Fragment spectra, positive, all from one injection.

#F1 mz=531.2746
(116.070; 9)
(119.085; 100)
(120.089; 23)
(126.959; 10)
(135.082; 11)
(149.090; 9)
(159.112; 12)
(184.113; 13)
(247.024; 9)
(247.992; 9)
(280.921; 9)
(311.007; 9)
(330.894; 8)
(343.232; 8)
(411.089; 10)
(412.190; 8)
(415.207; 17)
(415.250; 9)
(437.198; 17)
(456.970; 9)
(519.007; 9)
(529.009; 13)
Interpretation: Small ions: 159.112 C7H15N2O2+, 116.070 C5H10NO2+. It comes off at 373 s.

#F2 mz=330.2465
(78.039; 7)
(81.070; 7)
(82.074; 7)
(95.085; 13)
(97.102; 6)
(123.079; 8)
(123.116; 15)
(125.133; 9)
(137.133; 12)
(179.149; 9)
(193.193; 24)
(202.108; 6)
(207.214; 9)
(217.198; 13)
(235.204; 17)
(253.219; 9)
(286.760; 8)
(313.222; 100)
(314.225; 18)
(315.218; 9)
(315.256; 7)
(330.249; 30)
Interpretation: Tentative composition C18H36NO2S+. This scan alone may not settle the call. It comes off at 379 s.

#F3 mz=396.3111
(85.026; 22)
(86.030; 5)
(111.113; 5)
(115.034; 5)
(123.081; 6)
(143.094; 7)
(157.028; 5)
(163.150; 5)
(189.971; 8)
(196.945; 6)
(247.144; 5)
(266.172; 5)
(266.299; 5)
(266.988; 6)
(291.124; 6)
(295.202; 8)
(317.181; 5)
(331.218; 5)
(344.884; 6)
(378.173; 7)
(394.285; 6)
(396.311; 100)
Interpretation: Tentative composition C23H42NO4+. It comes off at 393 s.

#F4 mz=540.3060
(104.106; 75) (C5H14NO+)
(105.110; 5)
(125.002; 4)
(146.981; 12) (C2H5NaO4P+)
(184.073; 32)
(185.077; 5)
(258.108; 5)
(335.258; 8) (C21H35O3+)
(345.254; 4)
(365.320; 4)
(481.235; 73)
(482.238; 18)
(483.239; 5)
(498.493; 6)
(499.182; 4)
(507.498; 5)
(508.006; 8)
(508.497; 4)
(537.297; 12)
(537.805; 8)
(538.314; 7)
(540.307; 100) (C26H48NNaO7P+ precursor)
Interpretation: C26H48NNaO7P+; most likely C26H48NO7P as [M+Na]+. No structure assigned. Class: Glycerophospholipids. This scan alone may not settle the call. Estimated probability 0.91. It comes off at 394 s.

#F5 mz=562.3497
(102.055; 7) (C4H8NO2+)
(104.106; 19) (C5H14NO+)
(184.073; 100) (C5H15NO4P+)
(203.054; 6)
(206.117; 6) (C12H16NO2+)
(245.195; 6)
(245.226; 6) (C18H29+)
(249.178; 6)
(300.902; 6)
(344.115; 6)
(373.081; 6)
(381.447; 6)
(427.157; 6)
(439.503; 7)
(441.089; 6)
(464.728; 6)
(472.867; 7)
(542.327; 13)
(543.332; 9)
(544.339; 90) (C28H51NO7P+ loss of H2O)
(545.335; 18)
(545.363; 24)
Interpretation: Likely the lipid PC 20:2 (C28H52NO8P, [M+H]+). Estimated probability 0.73. It comes off at 360 s.

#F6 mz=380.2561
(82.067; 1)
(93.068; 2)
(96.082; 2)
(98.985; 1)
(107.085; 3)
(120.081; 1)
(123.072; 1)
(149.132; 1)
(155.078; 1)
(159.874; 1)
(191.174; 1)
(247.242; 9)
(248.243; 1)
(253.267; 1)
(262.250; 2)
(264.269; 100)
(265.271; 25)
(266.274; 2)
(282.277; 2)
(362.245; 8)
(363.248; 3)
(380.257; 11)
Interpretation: Composition C18H39NO5P+; not identified further. This scan alone may not settle the call. Some main peaks are unassigned, so the spectrum may be mixed. It comes off at 379 s.

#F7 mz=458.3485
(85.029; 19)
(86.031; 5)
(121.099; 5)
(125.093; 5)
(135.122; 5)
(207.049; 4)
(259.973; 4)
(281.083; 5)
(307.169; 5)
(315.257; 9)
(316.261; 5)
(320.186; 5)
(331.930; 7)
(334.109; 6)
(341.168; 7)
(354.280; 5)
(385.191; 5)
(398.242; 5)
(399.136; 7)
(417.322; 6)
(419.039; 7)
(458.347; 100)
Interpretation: Tentative composition C25H48NO6+. This scan alone may not settle the call. It comes off at 364 s.

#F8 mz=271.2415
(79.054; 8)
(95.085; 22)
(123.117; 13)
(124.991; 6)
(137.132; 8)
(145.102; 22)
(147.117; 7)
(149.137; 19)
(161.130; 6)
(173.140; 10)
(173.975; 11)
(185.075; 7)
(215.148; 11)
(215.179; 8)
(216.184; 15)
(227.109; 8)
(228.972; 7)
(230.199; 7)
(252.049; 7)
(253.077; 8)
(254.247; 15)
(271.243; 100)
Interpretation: Tentative composition C20H31+. This scan alone may not settle the call. It comes off at 351 s.

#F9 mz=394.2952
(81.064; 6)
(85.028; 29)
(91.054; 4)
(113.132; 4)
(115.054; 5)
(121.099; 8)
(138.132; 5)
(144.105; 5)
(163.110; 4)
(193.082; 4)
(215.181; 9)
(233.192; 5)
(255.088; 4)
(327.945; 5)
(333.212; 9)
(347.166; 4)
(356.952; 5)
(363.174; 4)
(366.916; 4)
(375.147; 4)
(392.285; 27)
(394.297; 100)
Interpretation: Tentative composition C23H40NO4+. It comes off at 378 s.

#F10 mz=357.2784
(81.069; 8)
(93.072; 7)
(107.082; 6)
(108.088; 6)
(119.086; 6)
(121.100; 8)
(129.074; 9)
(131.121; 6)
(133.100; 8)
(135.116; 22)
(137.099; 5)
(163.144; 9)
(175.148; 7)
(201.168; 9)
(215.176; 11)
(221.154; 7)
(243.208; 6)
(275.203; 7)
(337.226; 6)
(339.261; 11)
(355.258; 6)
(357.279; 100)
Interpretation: Composition C24H37O2+; not identified further. It comes off at 384 s.

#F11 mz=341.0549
(81.031; 24) (C3H6NaO+)
(109.026; 6) (C4H6NaO2+)
(138.995; 3) (C7H4ClO+)
(140.992; 5)
(142.998; 2)
(165.135; 1)
(179.023; 2) (C8H9ClNaO+)
(210.055; 2)
(227.133; 2)
(233.036; 10)
(233.976; 1)
(235.035; 7)
(236.030; 2)
(255.020; 34) (C15H8ClO2+ loss of C2H7NaO2)
(256.026; 2)
(257.027; 2)
(272.984; 1)
(273.030; 12) (C15H10ClO3+ loss of C2H5NaO)
(305.054; 2)
(319.074; 4)
(321.075; 2)
(341.056; 100) (C17H15ClNaO4+ precursor)
Interpretation: [M+Na]+ of C17H15ClO4; best candidate, uncertain: Fenofibric acid, CC(C)(Oc1ccc(C(=O)c2ccc(Cl)cc2)cc1)C(=O)O. Class: Benzene and substituted derivatives. Estimated probability 0.50. It comes off at 370 s.
Candidates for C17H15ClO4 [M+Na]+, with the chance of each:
Fenofibric acid, CC(C)(Oc1ccc(C(=O)c2ccc(Cl)cc2)cc1)C(=O)O 0.50
something else 0.50

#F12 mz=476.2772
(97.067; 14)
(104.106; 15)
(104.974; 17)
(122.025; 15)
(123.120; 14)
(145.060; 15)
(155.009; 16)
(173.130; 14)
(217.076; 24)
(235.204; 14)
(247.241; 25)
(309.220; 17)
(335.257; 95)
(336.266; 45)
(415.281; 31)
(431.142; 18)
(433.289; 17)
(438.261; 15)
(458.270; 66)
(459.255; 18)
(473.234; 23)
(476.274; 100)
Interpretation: Tentative composition C23H43NO7P+. It comes off at 391 s.

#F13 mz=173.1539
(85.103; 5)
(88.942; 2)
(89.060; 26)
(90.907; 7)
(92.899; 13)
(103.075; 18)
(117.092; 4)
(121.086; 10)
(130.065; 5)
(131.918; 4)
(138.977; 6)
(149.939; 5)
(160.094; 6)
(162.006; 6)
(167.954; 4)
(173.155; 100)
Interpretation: Precursor loses C4H8 to 117.092. Small ions: 103.075 C5H11O2+, 89.060 C4H9O2+. It comes off at 395 s.

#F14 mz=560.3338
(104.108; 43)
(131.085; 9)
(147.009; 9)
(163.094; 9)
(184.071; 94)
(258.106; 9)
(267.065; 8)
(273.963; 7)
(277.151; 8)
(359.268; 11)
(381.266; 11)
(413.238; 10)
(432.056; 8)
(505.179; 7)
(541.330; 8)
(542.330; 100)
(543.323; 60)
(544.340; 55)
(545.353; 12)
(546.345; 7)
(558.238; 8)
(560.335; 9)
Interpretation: Composition C28H51NO8P+; not identified further. This scan alone may not settle the call. It comes off at 356 s.

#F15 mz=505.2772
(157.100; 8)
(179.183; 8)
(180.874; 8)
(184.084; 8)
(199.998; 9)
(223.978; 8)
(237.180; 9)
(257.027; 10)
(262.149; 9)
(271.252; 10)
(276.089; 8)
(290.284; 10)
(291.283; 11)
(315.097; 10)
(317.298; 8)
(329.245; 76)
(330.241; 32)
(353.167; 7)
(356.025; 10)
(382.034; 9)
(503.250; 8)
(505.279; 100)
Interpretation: Composition C26H42NaO8+; not identified further. It comes off at 351 s.

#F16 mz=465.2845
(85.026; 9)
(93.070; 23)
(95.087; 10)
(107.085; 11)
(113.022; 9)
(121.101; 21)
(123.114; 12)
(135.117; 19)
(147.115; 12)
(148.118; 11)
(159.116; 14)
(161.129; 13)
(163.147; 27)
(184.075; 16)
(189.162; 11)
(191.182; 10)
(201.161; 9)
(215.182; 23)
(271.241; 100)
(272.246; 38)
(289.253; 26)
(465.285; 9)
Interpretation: Tentative composition C26H41O7+. This scan alone may not settle the call. It comes off at 350 s.

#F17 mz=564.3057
(79.054; 4) (C6H7+)
(86.097; 11) (C5H12N+)
(104.106; 60) (C5H14NO+)
(105.109; 3)
(131.082; 4)
(146.981; 8) (C2H5NaO4P+)
(184.075; 12) (C12H10NO+)
(240.101; 3) (C15H14NO2+)
(320.944; 4)
(359.252; 5)
(381.235; 5)
(461.219; 4)
(505.232; 49) (C25H39NaO7P+ loss of C3H9N)
(506.232; 18)
(507.235; 3)
(561.262; 3)
(561.301; 12)
(561.384; 3)
(561.809; 9)
(562.250; 4)
(562.305; 3)
(564.305; 100) (C28H48NNaO7P+ precursor)
Interpretation: Likely the lipid LPC 20:5 (C28H48NO7P, [M+Na]+). This scan alone may not settle the call. Estimated probability 0.76. It comes off at 396 s.

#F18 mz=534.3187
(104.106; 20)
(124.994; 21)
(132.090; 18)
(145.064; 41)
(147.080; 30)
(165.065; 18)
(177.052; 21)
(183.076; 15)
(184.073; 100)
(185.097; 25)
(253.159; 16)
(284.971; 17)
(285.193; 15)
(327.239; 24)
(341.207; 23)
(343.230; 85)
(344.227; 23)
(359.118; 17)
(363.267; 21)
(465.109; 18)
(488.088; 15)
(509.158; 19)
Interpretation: Composition C26H49NO8P+; not identified further. This scan alone may not settle the call. It comes off at 362 s.

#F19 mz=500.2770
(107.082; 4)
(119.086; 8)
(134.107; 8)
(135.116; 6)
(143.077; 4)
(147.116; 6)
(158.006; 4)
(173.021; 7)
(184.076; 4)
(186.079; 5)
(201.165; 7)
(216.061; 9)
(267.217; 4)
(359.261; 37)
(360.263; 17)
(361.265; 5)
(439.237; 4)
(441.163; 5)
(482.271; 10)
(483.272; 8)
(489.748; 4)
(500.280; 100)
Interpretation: Small ions: 135.116 C10H15+, 119.086 C9H11+, 107.082 C3H11N2O2+. It comes off at 394 s.

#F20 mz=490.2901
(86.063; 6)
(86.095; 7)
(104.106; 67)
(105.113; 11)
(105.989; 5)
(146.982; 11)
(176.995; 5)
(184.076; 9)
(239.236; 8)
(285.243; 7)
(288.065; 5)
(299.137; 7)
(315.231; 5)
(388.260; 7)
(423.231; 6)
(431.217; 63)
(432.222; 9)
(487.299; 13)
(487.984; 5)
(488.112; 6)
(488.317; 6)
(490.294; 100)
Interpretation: Precursor loses C3H9N to 431.217. Small ions: 105.113 C3H13N4+. It comes off at 386 s.

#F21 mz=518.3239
(86.095; 5)
(87.092; 1)
(104.106; 34) (C5H14NO+)
(105.111; 2)
(124.999; 8) (C2H6O4P+)
(135.116; 1)
(146.980; 10)
(166.061; 5)
(184.073; 100) (C5H15NO4P+)
(185.072; 6)
(237.210; 1)
(258.110; 1)
(311.258; 8) (C19H35O3+)
(333.238; 1)
(457.130; 1)
(457.231; 9)
(458.231; 2)
(498.495; 1)
(500.309; 5)
(507.497; 2)
(516.306; 26)
(518.325; 79) (C26H49NO7P+ precursor)
Interpretation: C26H49NO7P+; most likely C26H48NO7P as [M+H]+. No structure assigned. Class: Glycerophospholipids. Estimated probability 0.86. It comes off at 393 s.

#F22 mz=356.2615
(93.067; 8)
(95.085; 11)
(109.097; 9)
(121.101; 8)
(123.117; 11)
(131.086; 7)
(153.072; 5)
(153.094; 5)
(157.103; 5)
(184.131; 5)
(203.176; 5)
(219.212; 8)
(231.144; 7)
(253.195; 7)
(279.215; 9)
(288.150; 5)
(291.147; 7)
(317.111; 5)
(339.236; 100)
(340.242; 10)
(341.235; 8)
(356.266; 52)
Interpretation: Formula candidates: C20H38NO2S+, score 0.77. If right, neutral C20H37NO2S, [M+H]+. Assuming C20H38NO2S+: fragments: 339.236 C20H35O2S+, 153.072 C9H13S+, 131.086 C10H11+, 123.117 C9H15+, 121.101 C9H13+, 95.085 C7H11+. It comes off at 396 s.

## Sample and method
Organism: Homo sapiens
Instrument: maXis 4G
Preparation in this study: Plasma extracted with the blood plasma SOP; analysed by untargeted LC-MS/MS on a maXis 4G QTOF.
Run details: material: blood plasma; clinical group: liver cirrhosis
Dataset: Nobel twin study blood plasma
Tags: blood, serum, twins, NAFLD, Cirrhosis
